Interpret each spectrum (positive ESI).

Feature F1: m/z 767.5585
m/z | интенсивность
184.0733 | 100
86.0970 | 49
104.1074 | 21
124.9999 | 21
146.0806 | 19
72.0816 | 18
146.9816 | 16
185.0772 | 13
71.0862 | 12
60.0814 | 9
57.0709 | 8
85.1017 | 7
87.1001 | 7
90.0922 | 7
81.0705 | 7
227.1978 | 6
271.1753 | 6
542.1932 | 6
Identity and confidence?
Fragments with one fitting formula: 104.1074 C5H14NO+, 86.0970 C5H12N+, 85.1017 C6H13+, 81.0705 C6H9+, 71.0862 C5H11+, 60.0814 C3H10N+. Often a marker: 104.1074 (choline); isomers are possible. No formula scored well. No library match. tR 1178 s.

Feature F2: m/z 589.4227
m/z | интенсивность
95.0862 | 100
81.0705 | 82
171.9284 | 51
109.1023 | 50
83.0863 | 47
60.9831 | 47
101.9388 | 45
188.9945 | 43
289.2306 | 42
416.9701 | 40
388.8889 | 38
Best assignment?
Likely formula C32H63O8P ([M+H-H2O]+, ion C32H62O7P+). This scan alone may not settle the call. tR 1179 s.
Peak formulas, by exact mass: 81.0705: C6H9+ | 83.0863: C6H11+ | 95.0862: C7H11+ | 109.1023: C8H13+

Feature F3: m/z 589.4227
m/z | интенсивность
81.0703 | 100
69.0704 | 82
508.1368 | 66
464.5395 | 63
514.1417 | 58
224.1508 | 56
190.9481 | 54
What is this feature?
Best ion formula, uncertain: C32H62O7P+. This scan alone may not settle the call. tR 1182 s.

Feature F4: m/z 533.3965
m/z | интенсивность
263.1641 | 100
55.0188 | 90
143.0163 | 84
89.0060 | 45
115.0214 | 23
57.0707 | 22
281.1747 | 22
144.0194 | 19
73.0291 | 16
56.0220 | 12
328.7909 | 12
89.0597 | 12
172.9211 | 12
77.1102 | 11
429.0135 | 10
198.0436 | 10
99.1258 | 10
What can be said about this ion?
Fragments with one fitting formula: 89.0597 C4H9O2+, 73.0291 C3H5O2+. No formula scored well. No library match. tR 1189 s.

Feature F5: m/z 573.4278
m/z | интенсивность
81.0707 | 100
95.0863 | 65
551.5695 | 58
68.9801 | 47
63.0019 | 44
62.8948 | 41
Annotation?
Best ion formula, uncertain: C37H58NaO3+. This scan alone may not settle the call. Much of the strong signal is not assigned to this ion. tR 1189 s.

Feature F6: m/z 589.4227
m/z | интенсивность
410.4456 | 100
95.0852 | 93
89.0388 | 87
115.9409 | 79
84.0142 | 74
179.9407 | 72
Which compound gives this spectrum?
Best ion formula, uncertain: C32H62O7P+. This scan alone may not settle the call. tR 1190 s.

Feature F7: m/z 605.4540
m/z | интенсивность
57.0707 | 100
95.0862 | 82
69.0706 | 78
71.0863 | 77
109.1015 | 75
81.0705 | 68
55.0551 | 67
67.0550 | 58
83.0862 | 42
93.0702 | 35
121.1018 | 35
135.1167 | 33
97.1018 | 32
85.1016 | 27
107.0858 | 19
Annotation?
Fragments with one fitting formula: 121.1018 C9H13+, 109.1015 C8H13+, 107.0858 C8H11+, 97.1018 C7H13+, 95.0862 C7H11+, 93.0702 C7H9+, 85.1016 C6H13+, 83.0862 C6H11+, 81.0705 C6H9+, 71.0863 C5H11+, 69.0706 C5H9+, 67.0550 C5H7+. No formula scored well. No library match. tR 1193 s.

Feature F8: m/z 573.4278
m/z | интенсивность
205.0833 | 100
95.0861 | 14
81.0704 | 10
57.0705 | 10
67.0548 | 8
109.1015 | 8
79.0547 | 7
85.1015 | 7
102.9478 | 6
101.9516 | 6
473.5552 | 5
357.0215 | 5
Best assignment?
Best ion formula, uncertain: C37H58NaO3+. tR 1200 s.

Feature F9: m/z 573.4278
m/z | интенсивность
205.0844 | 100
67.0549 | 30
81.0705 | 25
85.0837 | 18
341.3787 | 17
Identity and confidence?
Likely formula C37H58O3 ([M+Na]+, ion C37H58NaO3+). This scan alone may not settle the call. tR 1206 s.
Peak formulas, by exact mass: 67.0549: C5H7+ | 81.0705: C6H9+ | 205.0844: C10H14NaO3+ | 341.3787: C23H49O+

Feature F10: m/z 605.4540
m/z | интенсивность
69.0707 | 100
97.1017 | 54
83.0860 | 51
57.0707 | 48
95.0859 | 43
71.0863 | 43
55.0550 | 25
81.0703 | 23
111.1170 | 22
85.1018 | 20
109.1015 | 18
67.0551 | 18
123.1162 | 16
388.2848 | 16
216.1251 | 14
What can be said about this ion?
Fragments with one fitting formula: 111.1170 C8H15+, 109.1015 C8H13+, 97.1017 C7H13+, 95.0859 C7H11+, 85.1018 C6H13+, 83.0860 C6H11+, 81.0703 C6H9+, 71.0863 C5H11+. No formula scored well. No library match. tR 1207 s.

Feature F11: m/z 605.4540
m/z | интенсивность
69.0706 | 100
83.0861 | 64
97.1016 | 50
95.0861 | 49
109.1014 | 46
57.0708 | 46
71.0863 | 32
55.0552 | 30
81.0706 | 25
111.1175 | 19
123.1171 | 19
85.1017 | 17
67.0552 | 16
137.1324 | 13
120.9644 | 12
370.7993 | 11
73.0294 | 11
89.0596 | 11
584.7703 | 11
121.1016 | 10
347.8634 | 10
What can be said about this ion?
Fragments with one fitting formula: 123.1171 C9H15+, 121.1016 C9H13+, 111.1175 C8H15+, 109.1014 C8H13+, 97.1016 C7H13+, 95.0861 C7H11+, 89.0596 C4H9O2+, 85.1017 C6H13+, 83.0861 C6H11+, 81.0706 C6H9+, 69.0706 C5H9+. Ranked ion formulas (unconfirmed): C33H66O7P+ 0.47. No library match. tR 1209 s.

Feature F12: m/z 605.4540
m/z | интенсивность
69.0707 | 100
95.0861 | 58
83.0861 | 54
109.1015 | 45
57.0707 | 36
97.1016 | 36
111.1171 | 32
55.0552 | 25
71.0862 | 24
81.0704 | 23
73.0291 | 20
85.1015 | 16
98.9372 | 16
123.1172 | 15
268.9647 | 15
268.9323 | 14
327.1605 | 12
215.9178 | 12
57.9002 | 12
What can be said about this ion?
Fragments with one fitting formula: 123.1172 C9H15+, 111.1171 C8H15+, 109.1015 C8H13+, 97.1016 C7H13+, 95.0861 C7H11+, 85.1015 C6H13+, 83.0861 C6H11+, 81.0704 C6H9+, 73.0291 C3H5O2+, 71.0862 C5H11+. No formula scored well. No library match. tR 1212 s.

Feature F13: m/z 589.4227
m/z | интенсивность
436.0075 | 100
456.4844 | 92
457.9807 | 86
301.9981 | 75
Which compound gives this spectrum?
Best ion formula, uncertain: C32H62O7P+. This scan alone may not settle the call. tR 1215 s.

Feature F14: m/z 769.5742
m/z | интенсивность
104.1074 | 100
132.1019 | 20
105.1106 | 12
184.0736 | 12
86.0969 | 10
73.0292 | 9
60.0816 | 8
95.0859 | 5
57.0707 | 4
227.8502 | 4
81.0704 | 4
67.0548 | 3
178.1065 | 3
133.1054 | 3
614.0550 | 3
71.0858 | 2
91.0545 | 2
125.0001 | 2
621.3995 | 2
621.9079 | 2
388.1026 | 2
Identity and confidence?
Fragments with one fitting formula: 104.1074 C5H14NO+, 86.0969 C5H12N+, 73.0292 C3H5O2+. Often a marker: 104.1074 (choline); isomers are possible. No formula scored well. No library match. tR 1227 s.

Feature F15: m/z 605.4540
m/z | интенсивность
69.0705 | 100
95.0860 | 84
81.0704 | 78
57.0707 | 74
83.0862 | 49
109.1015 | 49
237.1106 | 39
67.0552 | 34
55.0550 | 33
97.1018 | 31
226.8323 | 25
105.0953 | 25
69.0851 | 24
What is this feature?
Fragments with one fitting formula: 109.1015 C8H13+, 97.1018 C7H13+, 95.0860 C7H11+, 83.0862 C6H11+, 81.0704 C6H9+, 69.0705 C5H9+. No formula scored well. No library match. tR 1229 s.

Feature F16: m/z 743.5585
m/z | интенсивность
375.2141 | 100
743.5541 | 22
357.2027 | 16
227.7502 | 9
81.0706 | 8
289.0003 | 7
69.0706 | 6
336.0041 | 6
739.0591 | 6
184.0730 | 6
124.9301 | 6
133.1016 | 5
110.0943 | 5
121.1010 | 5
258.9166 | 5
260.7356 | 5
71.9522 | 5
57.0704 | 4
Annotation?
Fragments with one fitting formula: 133.1016 C10H13+, 81.0706 C6H9+, 69.0706 C5H9+. No formula scored well. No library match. tR 1231 s.

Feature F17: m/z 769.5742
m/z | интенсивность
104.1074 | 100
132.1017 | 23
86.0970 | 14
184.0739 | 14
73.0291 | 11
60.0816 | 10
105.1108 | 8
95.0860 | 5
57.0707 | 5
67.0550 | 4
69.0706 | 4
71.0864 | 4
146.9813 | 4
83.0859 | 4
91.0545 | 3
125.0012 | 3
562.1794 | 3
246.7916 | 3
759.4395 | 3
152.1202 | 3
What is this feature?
Fragments with one fitting formula: 104.1074 C5H14NO+, 95.0860 C7H11+, 86.0970 C5H12N+, 73.0291 C3H5O2+. Often a marker: 104.1074 (choline); isomers are possible. No formula scored well. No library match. tR 1231 s.

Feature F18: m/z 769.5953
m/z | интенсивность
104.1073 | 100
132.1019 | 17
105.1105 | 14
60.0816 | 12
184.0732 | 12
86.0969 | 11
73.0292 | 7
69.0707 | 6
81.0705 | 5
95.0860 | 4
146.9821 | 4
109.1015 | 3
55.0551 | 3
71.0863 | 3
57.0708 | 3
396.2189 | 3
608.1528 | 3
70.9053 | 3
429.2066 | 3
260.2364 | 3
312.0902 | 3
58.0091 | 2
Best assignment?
Fragments with one fitting formula: 104.1073 C5H14NO+, 86.0969 C5H12N+, 81.0705 C6H9+, 73.0292 C3H5O2+. Often a marker: 104.1073 (choline); isomers are possible. No formula scored well. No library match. tR 1232 s.

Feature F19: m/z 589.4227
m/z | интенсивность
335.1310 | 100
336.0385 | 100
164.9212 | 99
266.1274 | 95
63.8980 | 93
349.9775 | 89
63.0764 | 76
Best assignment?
Best ion formula, uncertain: C32H62O7P+. This scan alone may not settle the call. tR 1233 s.

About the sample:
Source: Homo sapiens
MS platform: Q Exactive Plus
Material: blood plasma
Extract: MTBE/methanol
Study: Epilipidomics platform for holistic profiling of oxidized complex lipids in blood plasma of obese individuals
